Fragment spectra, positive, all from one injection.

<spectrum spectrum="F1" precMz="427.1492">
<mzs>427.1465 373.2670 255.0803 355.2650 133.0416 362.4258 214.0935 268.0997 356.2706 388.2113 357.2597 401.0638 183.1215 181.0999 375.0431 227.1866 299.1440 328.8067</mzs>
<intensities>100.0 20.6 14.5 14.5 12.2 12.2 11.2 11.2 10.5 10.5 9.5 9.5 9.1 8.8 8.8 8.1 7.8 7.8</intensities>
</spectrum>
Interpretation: Composition C20H24N2NaO7+; not identified further. This ion alone may not settle the call. Elutes at 4.8 min.

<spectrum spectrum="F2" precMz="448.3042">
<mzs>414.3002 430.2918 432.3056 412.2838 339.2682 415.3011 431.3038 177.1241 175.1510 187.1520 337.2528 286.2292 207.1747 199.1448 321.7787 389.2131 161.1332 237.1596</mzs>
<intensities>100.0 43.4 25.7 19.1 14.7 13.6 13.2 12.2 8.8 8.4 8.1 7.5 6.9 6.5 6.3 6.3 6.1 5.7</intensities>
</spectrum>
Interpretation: Composition C26H42NO5+; not identified further. Elutes at 4.9 min.

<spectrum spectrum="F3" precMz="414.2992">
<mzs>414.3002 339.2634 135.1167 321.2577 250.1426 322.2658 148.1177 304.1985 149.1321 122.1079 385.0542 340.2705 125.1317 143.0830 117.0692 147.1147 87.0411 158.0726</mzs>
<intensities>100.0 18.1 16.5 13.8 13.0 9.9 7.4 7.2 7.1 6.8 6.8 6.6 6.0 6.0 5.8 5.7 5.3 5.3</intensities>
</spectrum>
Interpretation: Composition C26H40NO3+; not identified further. This scan alone may not settle the call. Elutes at 4.9 min.

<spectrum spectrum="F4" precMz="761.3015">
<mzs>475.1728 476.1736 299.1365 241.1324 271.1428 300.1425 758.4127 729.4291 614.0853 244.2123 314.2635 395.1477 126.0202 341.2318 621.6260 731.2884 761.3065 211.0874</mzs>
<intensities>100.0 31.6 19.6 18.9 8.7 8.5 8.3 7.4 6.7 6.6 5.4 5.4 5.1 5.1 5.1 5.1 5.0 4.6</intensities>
<annotation>"" "" "" "C15H17N2O+" "C16H19N2O2+" "" "" "" "" "" "" "" "" "" "" "C38H43N4O11+ loss of CH2O" "C39H45N4O12+ (precursor)" "C13H11N2O+"</annotation>
</spectrum>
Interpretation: Best ion formula, uncertain: C39H45N4O12+. This scan alone may not settle the call. (p = 0.59). Elutes at 5.0 min.
Structure candidates for C39H44N4O12 [M+H]+, most likely first: Bilirubin glucuronide, C=CC1=C(C)C(=Cc2[nH]c(Cc3[nH]c(C=C4NC(=O)C(C)=C4C=C)c(C)c3CCC(=O)O)c(CCC(=O)OC3OC(C(=O)O)C(O)C(O)C3O)c2C)NC1=O, p=0.08; mono(glucosyluronic acid)bilirubin, C=CC1=C(C)C(=Cc2[nH]c(Cc3[nH]c(C=C4NC(=O)C(C)=C4C=C)c(C)c3CCC(=O)OC3OC(C(=O)O)C(O)C(O)C3O)c(CCC(=O)O)c2C)NC1=O, p=0.06; C=CC1=C(C)C(=CC2=NC(Cc3[nH]c(C=C4NC(=O)C(C)=C4C=C)c(C)c3CCC(=O)OC3OC(C(=O)O)C(O)C(O)C3O)C(CCC(=O)O)=C2C)NC1=O, p=0.04; C=CC1=C(C)C(=Cc2[nH]c(Cc3[nH]c(C=C4NC(=O)C(C)=C4C=C)c(C)c3CCC(=O)O)c(CCC(=O)OC3C(O)OC(C(=O)O)C(O)C3O)c2C)NC1=O, p=0.03; something else, p=0.79

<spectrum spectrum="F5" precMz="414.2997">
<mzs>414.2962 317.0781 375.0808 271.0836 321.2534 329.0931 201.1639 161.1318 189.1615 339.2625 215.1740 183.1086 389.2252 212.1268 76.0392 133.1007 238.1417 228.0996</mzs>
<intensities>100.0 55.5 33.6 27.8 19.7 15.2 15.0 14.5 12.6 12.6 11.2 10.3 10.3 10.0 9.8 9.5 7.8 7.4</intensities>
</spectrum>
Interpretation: Small ions: 161.1318 C12H17+, 133.1007 C10H13+, 76.0392 C2H6NO2+. Elutes at 4.8 min.

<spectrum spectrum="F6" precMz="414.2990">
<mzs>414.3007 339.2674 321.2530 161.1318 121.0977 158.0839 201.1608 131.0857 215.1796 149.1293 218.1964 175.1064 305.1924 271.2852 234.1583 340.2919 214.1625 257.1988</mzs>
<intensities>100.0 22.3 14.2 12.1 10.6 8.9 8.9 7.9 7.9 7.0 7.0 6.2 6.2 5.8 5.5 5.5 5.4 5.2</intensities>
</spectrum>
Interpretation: Composition C26H40NO3+; not identified further. This scan alone may not settle the call. Elutes at 4.9 min.

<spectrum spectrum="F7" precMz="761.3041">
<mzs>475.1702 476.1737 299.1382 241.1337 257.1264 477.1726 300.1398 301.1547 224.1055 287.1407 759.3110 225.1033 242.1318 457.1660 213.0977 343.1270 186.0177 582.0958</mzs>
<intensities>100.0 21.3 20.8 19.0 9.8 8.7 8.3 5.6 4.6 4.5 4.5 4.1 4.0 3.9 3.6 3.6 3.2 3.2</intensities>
<annotation>"C23H27N2O9+" "" "C17H19N2O3+" "C15H17N2O+" "C15H17N2O2+" "" "" "C17H21N2O3+" "" "" "" "" "" "" "" "" "" ""</annotation>
</spectrum>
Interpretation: [M+H]+ of C39H44N4O12; a weak lead is C=CC1=C(C)C(=Cc2[nH]c(Cc3[nH]c(C=C4NC(=O)C(C)=C4C=C)c(C)c3CCC(=O)O)c(CCC(=O)OC3C(O)OC(C(=O)O)C(O)C3O)c2C)NC1=O or something close to it. Class: Tetrapyrroles and derivatives. (p = 0.51). Elutes at 5.0 min.
Structure candidates for C39H44N4O12 [M+H]+, most likely first: Bilirubin glucuronide, C=CC1=C(C)C(=Cc2[nH]c(Cc3[nH]c(C=C4NC(=O)C(C)=C4C=C)c(C)c3CCC(=O)O)c(CCC(=O)OC3OC(C(=O)O)C(O)C(O)C3O)c2C)NC1=O, p=0.22; mono(glucosyluronic acid)bilirubin, C=CC1=C(C)C(=Cc2[nH]c(Cc3[nH]c(C=C4NC(=O)C(C)=C4C=C)c(C)c3CCC(=O)OC3OC(C(=O)O)C(O)C(O)C3O)c(CCC(=O)O)c2C)NC1=O, p=0.13; C=CC1=C(C)C(=Cc2[nH]c(Cc3[nH]c(C=C4NC(=O)C(C)=C4C=C)c(C)c3CCC(=O)O)c(CCC(=O)OC3C(O)OC(C(=O)O)C(O)C3O)c2C)NC1=O, p=0.12; C=CC1=C(C)C(=Cc2[nH]c(Cc3[nH]c(C=C4NC(=O)C(C)=C4C=C)c(C)c3CCC(=O)OC3C(O)C(O)OC(C(=O)O)C3O)c(CCC(=O)O)c2C)NC1=O, p=0.04; C=CC1=C(C)C(=Cc2[nH]c(Cc3[nH]c(C=C4NC(=O)C(C)=C4C=C)c(C)c3CCC(=O)O)c(CCC(=O)OC3C(O)C(O)OC(C(=O)O)C3O)c2C)NC1=O, p=0.03; something else, p=0.46

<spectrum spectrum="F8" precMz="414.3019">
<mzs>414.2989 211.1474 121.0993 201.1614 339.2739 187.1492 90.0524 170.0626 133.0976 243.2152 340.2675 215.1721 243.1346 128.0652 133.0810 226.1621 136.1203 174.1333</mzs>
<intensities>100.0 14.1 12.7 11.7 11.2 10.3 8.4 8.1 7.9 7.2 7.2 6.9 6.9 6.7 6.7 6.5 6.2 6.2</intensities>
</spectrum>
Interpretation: Composition C26H40NO3+; not identified further. This scan alone may not settle the call. Elutes at 4.9 min.

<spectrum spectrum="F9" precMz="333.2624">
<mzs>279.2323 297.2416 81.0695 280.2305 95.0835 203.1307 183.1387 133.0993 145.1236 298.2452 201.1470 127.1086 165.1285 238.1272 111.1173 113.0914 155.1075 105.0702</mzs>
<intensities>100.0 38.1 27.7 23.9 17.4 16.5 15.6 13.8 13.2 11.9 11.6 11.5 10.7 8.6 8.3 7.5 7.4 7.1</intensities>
<annotation>"C18H31O2+ loss of 3 H2O" "C18H33O3+ loss of 2 H2O" "C6H9+" "" "" "" "C11H19O2+" "" "" "" "C11H21O3+" "" "" "" "C8H15+" "" "" "C8H9+"</annotation>
</spectrum>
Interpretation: Ion C18H37O5+, likely [M+H]+ of C18H36O5; structure open. This scan alone may not settle the call. (p = 0.74). Elutes at 4.9 min.

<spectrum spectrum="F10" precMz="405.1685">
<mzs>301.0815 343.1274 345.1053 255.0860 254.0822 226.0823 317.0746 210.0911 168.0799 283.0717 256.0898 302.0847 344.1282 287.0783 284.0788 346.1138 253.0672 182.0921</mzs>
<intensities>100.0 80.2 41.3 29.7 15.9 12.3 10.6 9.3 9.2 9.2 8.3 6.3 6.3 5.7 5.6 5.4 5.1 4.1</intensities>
<annotation>"C15H13N2O5+" "C18H19N2O5+ loss of C2H6O2" "C17H17N2O6+ loss of C3H8O" "C12H15O6+" "C15H12NO3+" "C11H14O5+•" "C15H13N2O6+ loss of C5H12O" "C14H12NO+" "C12H10N+" "" "" "" "" "" "" "" "" ""</annotation>
</spectrum>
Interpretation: Ion C20H25N2O7+, likely [M+H]+ of C20H24N2O7; structure open. Class: Benzene and substituted derivatives. (p = 0.98). Elutes at 4.8 min.
Structure candidates for C20H24N2O7 [M+H]+, most likely first: CC1=C(C(=O)OCCO)C(c2cccc([N+](=O)[O-])c2)C(C(=O)OC(C)C)=C(C)N1, p=0.18; CCCOC(=O)C1=C(C)NC(C)=C(C(=O)OCCO)C1c1cccc([N+](=O)[O-])c1 (in silico), p=0.03; something else, p=0.79

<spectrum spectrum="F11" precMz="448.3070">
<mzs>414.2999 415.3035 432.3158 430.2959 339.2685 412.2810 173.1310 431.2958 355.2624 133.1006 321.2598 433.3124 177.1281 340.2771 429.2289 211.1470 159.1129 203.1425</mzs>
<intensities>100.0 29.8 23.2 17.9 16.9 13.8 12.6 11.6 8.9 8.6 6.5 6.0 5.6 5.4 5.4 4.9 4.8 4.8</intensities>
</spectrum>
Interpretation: Best ion formula, uncertain: C26H42NO5+. Elutes at 4.9 min.

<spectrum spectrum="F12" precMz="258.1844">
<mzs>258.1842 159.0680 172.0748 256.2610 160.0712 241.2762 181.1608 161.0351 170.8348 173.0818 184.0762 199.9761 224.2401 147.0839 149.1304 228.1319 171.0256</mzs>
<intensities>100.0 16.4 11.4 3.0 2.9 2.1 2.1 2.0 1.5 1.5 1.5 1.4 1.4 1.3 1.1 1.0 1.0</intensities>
<annotation>"C17H24NO+ (precursor)" "C10H9NO+•" "C11H10NO+ loss of C6H14" "" "" "" "" "" "" "" "" "" "" "" "" "" ""</annotation>
</spectrum>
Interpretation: Ion C17H24NO+, likely [M+H]+ of C17H23NO; structure open. This scan alone may not settle the call. (p = 0.91). Elutes at 5.0 min.
Structure candidates for C17H23NO [M+H]+, most likely first: 2-n-octyl-4-hydroxyquinoline, CCCCCCCCc1cc(=O)c2ccccc2[nH]1, p=0.30; 2-(5-methylheptyl)-1H-quinolin-4-one, CCC(C)CCCCc1cc(=O)c2ccccc2[nH]1, p=0.03; 2-(4-methylheptyl)-1H-quinolin-4-one, CCCC(C)CCCc1cc(=O)c2ccccc2[nH]1, p=0.03; something else, p=0.64

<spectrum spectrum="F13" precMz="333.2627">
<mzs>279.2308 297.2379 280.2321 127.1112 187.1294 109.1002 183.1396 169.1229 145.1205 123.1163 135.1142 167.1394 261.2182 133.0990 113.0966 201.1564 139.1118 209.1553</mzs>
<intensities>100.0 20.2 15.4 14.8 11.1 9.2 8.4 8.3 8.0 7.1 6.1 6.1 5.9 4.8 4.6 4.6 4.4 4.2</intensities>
<annotation>"C18H31O2+ loss of 3 H2O" "" "" "C8H15O+" "" "C8H13+" "" "C10H17O2+" "" "C9H15+" "" "" "" "" "C7H13O+" "" "C9H15O+" ""</annotation>
</spectrum>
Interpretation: Ion C18H37O5+, likely [M+H]+ of C18H36O5; structure open. This scan alone may not settle the call. (p = 0.74). Elutes at 4.9 min.
Structure candidates for C18H36O5 [M+H]+, most likely first: Isophloionolic acid, O=C(O)CCCCCCCC(O)C(O)CCCCCCCCO, p=0.08; 9,10,12-trihydroxyoctadecanoic acid, CCCCCCC(O)CC(O)C(O)CCCCCCCC(=O)O, p=0.04; 9,10,13-trihydroxystearic acid, CCCCCC(O)CCC(O)C(O)CCCCCCCC(=O)O, p=0.04; something else, p=0.84

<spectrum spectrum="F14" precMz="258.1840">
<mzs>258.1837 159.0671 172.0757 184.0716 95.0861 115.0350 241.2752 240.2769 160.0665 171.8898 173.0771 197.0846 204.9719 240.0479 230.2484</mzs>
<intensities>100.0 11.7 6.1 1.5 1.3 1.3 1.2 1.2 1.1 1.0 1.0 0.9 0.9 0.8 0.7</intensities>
<annotation>"C17H24NO+ (precursor)" "C10H9NO+•" "C11H10NO+ loss of C6H14" "" "C7H11+" "" "" "" "" "" "" "" "" "" ""</annotation>
</spectrum>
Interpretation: Best ion formula, uncertain: C17H24NO+. Class: Quinolines and derivatives. (p = 0.67). Elutes at 5.0 min.
Structure candidates for C17H23NO [M+H]+, most likely first: 2-n-octyl-4-hydroxyquinoline, CCCCCCCCc1cc(=O)c2ccccc2[nH]1, p=0.29; 2-(5-methylheptyl)-1H-quinolin-4-one, CCC(C)CCCCc1cc(=O)c2ccccc2[nH]1, p=0.05; something else, p=0.66

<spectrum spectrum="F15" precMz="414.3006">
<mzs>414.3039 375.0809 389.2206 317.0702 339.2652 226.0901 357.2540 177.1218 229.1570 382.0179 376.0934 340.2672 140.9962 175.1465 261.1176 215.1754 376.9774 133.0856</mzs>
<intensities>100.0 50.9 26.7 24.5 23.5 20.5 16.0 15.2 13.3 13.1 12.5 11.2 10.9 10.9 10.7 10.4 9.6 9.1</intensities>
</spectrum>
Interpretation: No confident match or formula. Elutes at 4.9 min.

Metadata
Source: Homo sapiens
Mass spectrometer: maXis
Preparation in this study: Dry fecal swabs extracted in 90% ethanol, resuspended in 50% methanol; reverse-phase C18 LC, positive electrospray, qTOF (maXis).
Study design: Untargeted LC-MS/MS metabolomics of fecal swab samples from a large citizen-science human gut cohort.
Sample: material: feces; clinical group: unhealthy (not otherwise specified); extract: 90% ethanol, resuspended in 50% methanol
Data set: AmericanGut3K dataset
